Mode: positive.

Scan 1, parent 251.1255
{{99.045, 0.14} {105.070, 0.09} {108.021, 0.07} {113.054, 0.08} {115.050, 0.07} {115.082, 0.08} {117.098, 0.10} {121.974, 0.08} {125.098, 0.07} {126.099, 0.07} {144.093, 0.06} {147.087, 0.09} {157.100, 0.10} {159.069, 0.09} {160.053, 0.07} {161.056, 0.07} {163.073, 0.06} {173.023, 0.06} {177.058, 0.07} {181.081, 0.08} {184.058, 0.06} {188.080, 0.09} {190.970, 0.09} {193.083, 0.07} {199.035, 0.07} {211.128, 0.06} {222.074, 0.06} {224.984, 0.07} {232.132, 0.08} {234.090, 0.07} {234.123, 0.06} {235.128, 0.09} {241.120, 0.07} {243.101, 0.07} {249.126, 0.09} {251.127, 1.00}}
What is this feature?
Tentative composition C12H20NaO4+. Elutes at 182 s.

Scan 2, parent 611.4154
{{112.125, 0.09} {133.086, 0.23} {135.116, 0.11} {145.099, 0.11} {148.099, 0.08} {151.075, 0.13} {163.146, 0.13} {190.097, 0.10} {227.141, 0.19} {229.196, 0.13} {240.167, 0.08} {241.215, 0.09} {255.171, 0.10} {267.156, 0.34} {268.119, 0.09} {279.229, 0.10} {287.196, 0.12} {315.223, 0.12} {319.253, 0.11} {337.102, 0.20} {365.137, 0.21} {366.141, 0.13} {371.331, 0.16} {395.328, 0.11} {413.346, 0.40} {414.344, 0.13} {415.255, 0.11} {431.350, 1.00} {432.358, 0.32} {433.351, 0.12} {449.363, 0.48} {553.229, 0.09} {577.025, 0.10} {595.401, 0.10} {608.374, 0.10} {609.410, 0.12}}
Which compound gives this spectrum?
Tentative composition C34H59O9+. Elutes at 389 s.

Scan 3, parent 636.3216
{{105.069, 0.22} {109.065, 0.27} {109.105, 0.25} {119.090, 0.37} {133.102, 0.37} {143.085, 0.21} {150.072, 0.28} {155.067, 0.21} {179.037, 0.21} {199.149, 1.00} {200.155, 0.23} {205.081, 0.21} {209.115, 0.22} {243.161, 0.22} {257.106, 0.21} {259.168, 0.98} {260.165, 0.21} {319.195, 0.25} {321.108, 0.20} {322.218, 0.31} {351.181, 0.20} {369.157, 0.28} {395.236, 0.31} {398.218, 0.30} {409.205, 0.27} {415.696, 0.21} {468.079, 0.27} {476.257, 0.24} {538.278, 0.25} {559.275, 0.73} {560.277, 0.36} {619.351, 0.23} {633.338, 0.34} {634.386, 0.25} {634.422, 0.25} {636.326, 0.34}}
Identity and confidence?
Ranked ion formulas (unconfirmed): C33H50NO9S+, score 0.11. By mass alone: 133.102 C10H13+. Elutes at 328 s.

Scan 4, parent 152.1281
{{89.057, 0.09} {93.037, 0.05} {97.987, 0.04} {101.008, 0.04} {105.040, 0.04} {107.071, 0.02} {110.010, 0.05} {112.010, 0.05} {116.842, 0.04} {116.889, 0.03} {117.093, 0.04} [C6H13O2+ (H2O + NH3 lost)] {119.016, 0.05} {124.088, 0.04} {125.058, 0.03} {126.043, 0.05} {128.019, 0.05} {130.056, 0.04} {134.089, 0.02} {134.147, 0.04} {134.834, 0.03} {135.053, 0.05} {135.101, 1.00} [C6H15O3+ (NH3 lost)] {136.028, 0.02} {136.106, 0.18} {138.031, 0.03} {139.035, 0.04} {139.066, 0.07} {142.050, 0.06} {143.045, 0.04} {145.013, 0.04} {149.037, 0.04} {152.126, 0.04}}
What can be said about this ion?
Tentative composition C6H18NO3+. This ion alone may not settle the call. Elutes at 56 s.

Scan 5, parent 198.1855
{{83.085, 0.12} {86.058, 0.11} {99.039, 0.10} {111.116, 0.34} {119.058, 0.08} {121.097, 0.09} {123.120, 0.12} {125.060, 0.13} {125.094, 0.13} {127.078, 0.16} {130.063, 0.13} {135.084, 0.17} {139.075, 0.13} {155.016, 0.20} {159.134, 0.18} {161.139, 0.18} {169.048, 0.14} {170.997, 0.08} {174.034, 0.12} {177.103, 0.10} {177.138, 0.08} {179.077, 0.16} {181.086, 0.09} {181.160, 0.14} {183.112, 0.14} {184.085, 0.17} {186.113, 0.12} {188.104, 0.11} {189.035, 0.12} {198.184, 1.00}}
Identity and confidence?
Tentative composition C12H24NO+. Some main peaks are unassigned, so the spectrum may be mixed. Elutes at 318 s.

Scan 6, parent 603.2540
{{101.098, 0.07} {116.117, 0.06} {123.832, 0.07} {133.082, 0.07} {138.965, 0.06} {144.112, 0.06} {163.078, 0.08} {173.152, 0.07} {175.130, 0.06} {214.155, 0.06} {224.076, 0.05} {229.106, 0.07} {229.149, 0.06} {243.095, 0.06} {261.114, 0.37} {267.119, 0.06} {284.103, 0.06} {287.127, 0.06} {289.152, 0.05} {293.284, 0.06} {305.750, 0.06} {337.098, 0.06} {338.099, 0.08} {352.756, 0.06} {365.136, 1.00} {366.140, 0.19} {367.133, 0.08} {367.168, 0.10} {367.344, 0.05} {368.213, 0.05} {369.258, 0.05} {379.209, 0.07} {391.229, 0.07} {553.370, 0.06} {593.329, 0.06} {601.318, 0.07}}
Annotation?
By mass alone: 144.112 C6H14N3O+, 116.117 C5H14N3+, 101.098 C6H13O+. Elutes at 530 s.

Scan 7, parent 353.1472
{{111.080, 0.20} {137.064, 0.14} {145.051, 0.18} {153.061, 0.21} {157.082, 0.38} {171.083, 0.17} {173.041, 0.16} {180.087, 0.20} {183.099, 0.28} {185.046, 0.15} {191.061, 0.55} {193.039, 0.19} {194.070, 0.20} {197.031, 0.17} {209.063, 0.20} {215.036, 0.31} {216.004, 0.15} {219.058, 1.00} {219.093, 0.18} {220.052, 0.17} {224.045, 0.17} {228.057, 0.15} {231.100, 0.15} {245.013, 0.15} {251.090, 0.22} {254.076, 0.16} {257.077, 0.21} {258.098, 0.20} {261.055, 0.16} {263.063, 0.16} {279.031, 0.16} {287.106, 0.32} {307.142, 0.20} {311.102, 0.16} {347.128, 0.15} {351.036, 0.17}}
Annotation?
Mass differences fit C3H6 to 311.102, CH2O2 to 307.142. Elutes at 76 s.

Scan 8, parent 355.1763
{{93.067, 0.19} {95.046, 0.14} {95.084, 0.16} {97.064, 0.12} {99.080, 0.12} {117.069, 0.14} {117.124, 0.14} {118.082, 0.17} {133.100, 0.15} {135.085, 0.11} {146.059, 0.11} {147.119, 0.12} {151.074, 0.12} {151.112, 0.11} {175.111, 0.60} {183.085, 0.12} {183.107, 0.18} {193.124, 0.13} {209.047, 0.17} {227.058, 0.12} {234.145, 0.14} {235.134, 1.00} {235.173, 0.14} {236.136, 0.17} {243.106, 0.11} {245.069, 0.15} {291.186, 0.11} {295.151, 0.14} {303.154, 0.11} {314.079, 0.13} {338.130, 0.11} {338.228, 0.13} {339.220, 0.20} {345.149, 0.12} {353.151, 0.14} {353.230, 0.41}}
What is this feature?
Mass differences fit C6H10O5 to 193.124, C6H12O6 to 175.111. Elutes at 263 s.

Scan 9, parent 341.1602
{{99.043, 0.08} [C5H7O2+] {105.034, 0.38} [C7H5O+] {109.061, 0.09} {125.094, 0.10} {127.040, 0.11} [C6H7O3+] {132.100, 0.15} {141.052, 0.09} {141.091, 0.09} [C8H13O2+] {149.058, 0.23} [C9H9O2+] {150.061, 0.08} {163.076, 0.83} [C10H11O2+] {169.050, 1.00} [C8H9O4+] {170.058, 0.79} {171.063, 0.09} {177.053, 0.09} {181.051, 0.20} [C9H9O4+] {204.974, 0.09} {220.988, 0.10} {222.077, 0.08} {230.069, 0.16} {234.095, 0.11} {238.054, 0.22} {239.005, 0.10} {240.000, 0.08} {263.134, 0.08} {265.014, 0.09} {281.024, 0.12} {283.027, 0.15} {287.166, 0.08} {291.129, 0.10} {305.138, 0.08} [C17H21O5+ (2 H2O lost)] {323.188, 0.10} {325.092, 0.09} {339.133, 0.14} {339.181, 0.10} {341.156, 0.28} [C17H25O7+ (precursor)]}
Identity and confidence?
C17H25O7+; most likely C17H24O7 as [M+H]+. No structure assigned. A better scan would help confirm this. Elutes at 206 s.

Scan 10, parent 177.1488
{{99.079, 0.05} {101.076, 0.03} {101.097, 1.00} [C6H13O+ (C3H8O2 lost)] {101.123, 0.04} {101.141, 0.02} {102.098, 0.06} {102.903, 0.03} {103.958, 0.04} {106.040, 0.06} {113.954, 0.04} {117.061, 0.06} {117.088, 0.06} {120.108, 0.07} {123.986, 0.03} {126.130, 0.05} {128.984, 0.06} {133.048, 0.07} {133.096, 0.06} {135.115, 0.07} {145.046, 0.07} {146.018, 0.07} {147.041, 0.05} {149.010, 0.06} {158.075, 0.07} {159.099, 0.05} {159.144, 0.06} {160.144, 0.06} {163.031, 0.04} {165.047, 0.06} {166.083, 0.09} {174.013, 0.07} {177.149, 0.28} [C9H21O3+ (precursor)]}
Which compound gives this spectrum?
Tentative composition C9H21O3+. Elutes at 207 s.
Ranked candidates for C9H20O3 [M+H]+: 5% CCCOCCCOC(C)CO (in silico) | 4% 2-(3-propan-2-yloxypropoxy)propan-1-ol, CC(C)OCCCOC(C)CO | 4% 1-(1-propoxypropan-2-yloxy)propan-2-ol, CCCOCC(C)OCC(C)O | 87% something else

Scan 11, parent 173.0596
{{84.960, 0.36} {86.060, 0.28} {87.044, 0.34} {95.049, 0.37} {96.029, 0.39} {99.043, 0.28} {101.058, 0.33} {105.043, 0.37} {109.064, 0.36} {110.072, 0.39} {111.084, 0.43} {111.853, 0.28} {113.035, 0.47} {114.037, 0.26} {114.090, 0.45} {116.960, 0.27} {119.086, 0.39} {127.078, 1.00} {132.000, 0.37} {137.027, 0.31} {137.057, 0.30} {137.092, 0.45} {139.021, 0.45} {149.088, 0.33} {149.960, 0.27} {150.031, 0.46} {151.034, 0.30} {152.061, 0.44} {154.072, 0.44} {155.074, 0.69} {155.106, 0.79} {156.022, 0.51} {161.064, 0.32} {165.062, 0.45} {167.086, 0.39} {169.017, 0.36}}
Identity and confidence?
Unassigned. Elutes at 64 s.

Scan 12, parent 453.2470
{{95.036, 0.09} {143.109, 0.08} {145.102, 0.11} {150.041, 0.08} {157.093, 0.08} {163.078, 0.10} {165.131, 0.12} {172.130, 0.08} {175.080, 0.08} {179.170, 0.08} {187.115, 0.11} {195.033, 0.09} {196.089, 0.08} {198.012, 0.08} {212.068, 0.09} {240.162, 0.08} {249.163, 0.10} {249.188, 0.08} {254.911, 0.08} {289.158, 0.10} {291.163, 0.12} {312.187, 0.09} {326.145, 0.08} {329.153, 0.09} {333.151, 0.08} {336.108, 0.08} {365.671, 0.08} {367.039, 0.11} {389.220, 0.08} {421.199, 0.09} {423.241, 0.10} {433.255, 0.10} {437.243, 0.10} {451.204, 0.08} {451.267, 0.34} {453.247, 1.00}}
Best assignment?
By mass alone: 145.102 C11H13+. Elutes at 292 s.

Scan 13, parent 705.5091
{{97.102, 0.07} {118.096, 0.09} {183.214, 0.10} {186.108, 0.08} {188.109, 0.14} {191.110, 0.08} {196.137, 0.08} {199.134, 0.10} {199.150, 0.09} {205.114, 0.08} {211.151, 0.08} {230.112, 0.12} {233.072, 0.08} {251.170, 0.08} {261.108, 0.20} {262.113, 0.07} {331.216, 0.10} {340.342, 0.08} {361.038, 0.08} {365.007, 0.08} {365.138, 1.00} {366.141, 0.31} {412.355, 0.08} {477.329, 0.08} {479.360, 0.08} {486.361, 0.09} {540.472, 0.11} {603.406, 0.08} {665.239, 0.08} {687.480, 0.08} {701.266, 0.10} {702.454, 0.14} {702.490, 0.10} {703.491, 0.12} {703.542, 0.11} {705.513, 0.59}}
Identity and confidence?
By mass alone: 118.096 C4H12N3O+, 97.102 C7H13+. Elutes at 480 s.

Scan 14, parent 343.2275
{{103.062, 0.05} {105.057, 0.15} {109.896, 0.07} {124.071, 0.05} {126.904, 0.03} {154.156, 0.05} {163.080, 0.03} {163.111, 1.00} [C11H15O+] {164.114, 0.23} {164.184, 0.05} {165.121, 0.04} {175.149, 0.07} [C13H19+] {193.196, 0.04} {194.170, 0.06} {202.193, 0.05} {219.112, 0.06} {220.262, 0.03} {233.125, 0.14} {240.286, 0.05} {249.088, 0.06} {257.292, 0.07} {261.236, 0.05} {280.296, 0.06} {299.196, 0.03} {301.198, 0.04} {302.168, 0.03} {302.196, 0.07} {303.095, 0.05} {303.216, 0.04} {309.275, 0.05} {310.258, 0.04} {314.119, 0.04} {327.275, 0.06} {341.256, 0.05} {341.319, 0.05} {341.348, 0.04}}
What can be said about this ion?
Tentative composition C22H31O3+. Elutes at 461 s.

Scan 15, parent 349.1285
{{108.862, 0.09} {143.108, 0.10} [C8H15O2+] {148.111, 0.08} {149.062, 0.09} {150.065, 0.10} {151.041, 0.56} {153.055, 0.29} [C8H9O3+] {167.074, 0.08} {177.056, 0.17} [C10H9O3+] {179.070, 0.12} [C10H11O3+] {181.051, 0.14} [C9H9O4+] {181.082, 0.16} {181.120, 0.09} {201.108, 0.09} {207.065, 1.00} [C11H11O4+] {208.069, 0.14} {209.075, 0.09} {215.099, 0.09} {216.957, 0.09} {235.090, 0.09} {243.101, 0.10} [C15H15O3+] {253.085, 0.13} [C16H13O3+ (C2H8O4 lost)] {267.080, 0.10} {270.056, 0.18} {271.101, 0.15} {303.126, 0.10} {304.127, 0.17} {313.115, 0.09} {313.181, 0.10} {313.207, 0.08} {331.120, 0.12} [C18H19O6+ (H2O lost)] {331.195, 0.09} {332.122, 0.09} {333.176, 0.17} {347.151, 0.08} {349.125, 0.23} [C18H21O7+ (precursor)]}
What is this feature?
Tentative composition C18H21O7+. Elutes at 183 s.
Ranked candidates for C18H20O7 [M+H]+: 5% COc1cc(C(=O)C(CO)c2cc(OC)c(O)c(OC)c2)ccc1O | 5% COc1cc(C(O)C(CO)Oc2ccc(C=O)cc2OC)ccc1O | 90% something else

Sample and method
Source: Homo sapiens
Mass spectrometer: maXis (Bruker Daltonics maXis series)
Preparation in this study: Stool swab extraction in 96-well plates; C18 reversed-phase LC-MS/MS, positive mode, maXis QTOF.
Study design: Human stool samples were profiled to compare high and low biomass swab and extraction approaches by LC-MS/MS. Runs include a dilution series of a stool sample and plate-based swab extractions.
Material: human stool
Data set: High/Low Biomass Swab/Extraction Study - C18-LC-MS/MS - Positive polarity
